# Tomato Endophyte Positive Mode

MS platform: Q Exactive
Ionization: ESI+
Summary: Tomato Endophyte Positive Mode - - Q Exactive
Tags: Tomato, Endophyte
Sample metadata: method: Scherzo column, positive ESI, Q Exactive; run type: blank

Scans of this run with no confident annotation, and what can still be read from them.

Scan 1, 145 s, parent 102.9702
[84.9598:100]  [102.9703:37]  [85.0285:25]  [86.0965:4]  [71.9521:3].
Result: Losses from the precursor: H2O to 84.9598.

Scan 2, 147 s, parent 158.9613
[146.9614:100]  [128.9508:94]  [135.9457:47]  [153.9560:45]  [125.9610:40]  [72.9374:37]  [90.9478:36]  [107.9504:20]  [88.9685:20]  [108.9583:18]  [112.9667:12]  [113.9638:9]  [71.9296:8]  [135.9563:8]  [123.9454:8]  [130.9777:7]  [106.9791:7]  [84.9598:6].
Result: Likely inorganic or metal-containing ion. Confidence 0.80.

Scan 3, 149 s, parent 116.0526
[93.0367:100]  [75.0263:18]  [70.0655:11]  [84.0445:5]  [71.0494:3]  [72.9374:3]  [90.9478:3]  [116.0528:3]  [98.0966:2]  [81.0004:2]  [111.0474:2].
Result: Probably not a sample metabolite as such: aluminium adduct ion, AlC3H9N2O+. A better scan would help confirm this. Confidence 0.73.
